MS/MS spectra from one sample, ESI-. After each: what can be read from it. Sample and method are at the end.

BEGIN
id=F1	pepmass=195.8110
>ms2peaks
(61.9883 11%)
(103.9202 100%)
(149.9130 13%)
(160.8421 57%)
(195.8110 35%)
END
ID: Reads as inorganic or metal-containing ion. tR 1.9 min. Energy setting: 57.

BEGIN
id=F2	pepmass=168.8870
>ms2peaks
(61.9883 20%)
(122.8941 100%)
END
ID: Reads as inorganic or metal-containing ion. A better scan would help confirm this. tR 1.9 min. Energy setting: 57.

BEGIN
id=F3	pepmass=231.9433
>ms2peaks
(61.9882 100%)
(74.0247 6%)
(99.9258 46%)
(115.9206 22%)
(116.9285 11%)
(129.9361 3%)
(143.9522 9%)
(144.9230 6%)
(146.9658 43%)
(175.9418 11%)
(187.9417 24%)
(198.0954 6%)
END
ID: Reads as inorganic or metal-containing ion. The spectrum may be mixed. tR 2.0 min. Energy setting: 57.

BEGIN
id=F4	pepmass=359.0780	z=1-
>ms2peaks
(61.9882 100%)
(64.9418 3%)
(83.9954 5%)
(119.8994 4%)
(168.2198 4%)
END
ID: Tentative formulas, best first: C10H21N2O8P2-, score 0.28. tR 2.0 min. Energy setting: 57.

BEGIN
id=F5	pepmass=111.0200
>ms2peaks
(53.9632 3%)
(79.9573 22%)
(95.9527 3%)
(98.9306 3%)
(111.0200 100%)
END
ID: Reads as inorganic or metal-containing ion. tR 2.1 min. Energy setting: 57.

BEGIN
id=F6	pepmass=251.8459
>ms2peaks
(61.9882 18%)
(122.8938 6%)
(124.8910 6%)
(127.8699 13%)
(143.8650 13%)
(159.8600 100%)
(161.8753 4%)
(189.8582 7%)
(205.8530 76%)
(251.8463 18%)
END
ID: Reads as inorganic or metal-containing ion. tR 2.1 min. Energy setting: 57.

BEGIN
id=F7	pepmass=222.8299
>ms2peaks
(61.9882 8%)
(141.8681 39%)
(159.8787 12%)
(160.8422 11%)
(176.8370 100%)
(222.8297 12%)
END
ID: Reads as inorganic or metal-containing ion. tR 2.1 min. Energy setting: 57.

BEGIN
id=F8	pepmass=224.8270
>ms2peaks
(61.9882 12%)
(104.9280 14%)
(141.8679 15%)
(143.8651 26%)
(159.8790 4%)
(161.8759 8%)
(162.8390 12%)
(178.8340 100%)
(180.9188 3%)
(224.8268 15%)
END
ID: Reads as inorganic or metal-containing ion. tR 2.1 min. Energy setting: 57.

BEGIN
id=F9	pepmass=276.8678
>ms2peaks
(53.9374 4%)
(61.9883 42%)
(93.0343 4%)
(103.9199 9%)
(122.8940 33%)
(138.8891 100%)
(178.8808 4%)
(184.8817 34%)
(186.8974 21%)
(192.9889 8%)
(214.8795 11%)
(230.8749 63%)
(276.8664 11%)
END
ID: Reads as inorganic or metal-containing ion. tR 2.1 min. Energy setting: 57.

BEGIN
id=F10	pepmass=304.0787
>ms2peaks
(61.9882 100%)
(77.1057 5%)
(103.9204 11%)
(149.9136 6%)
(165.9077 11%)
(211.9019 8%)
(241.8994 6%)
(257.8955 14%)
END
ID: Tentative formulas, best first: C10H14N3O8-, score 0.54. tR 2.2 min. Energy setting: 57.

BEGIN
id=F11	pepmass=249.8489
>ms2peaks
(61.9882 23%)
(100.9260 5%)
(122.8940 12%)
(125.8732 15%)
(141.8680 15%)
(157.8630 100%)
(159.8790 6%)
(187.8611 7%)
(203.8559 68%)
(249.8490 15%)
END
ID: Reads as inorganic or metal-containing ion. tR 2.2 min. Energy setting: 57.

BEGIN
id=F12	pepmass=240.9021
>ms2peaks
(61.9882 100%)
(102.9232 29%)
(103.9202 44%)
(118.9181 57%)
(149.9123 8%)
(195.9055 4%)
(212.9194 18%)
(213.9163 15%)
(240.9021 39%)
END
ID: Reads as inorganic or metal-containing ion. tR 2.2 min. Energy setting: 57.

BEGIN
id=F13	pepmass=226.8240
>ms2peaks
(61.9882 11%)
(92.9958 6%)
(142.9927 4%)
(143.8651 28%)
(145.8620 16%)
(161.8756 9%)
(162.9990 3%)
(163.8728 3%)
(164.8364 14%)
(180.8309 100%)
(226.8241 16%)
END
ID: Reads as inorganic or metal-containing ion. tR 2.2 min. Energy setting: 57.

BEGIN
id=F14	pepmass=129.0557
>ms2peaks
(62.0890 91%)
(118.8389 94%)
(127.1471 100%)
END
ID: Composition C6H9O3-; not identified further. Some main peaks are unassigned, so the spectrum may be mixed. tR 2.2 min. Energy setting: 57.

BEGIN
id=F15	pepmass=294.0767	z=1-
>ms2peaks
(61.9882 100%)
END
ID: Composition C9H16N3O6S-; not identified further. tR 2.3 min. Energy setting: 57.

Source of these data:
Sample origin: Homo sapiens
Acquired on: Thermo Q Exactive HF hybrid Orbitrap
Study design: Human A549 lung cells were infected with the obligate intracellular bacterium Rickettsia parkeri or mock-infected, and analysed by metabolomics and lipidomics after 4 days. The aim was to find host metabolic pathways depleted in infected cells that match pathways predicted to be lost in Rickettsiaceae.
Strain: A549
Material: A549 cells
Time: 4 days
Treatment: mock infection (DMEM only)
Sample: genotype: Human
Dataset: Evolutionary genomics identifies host-directed therapeutics to treat intracellular bacterial infections
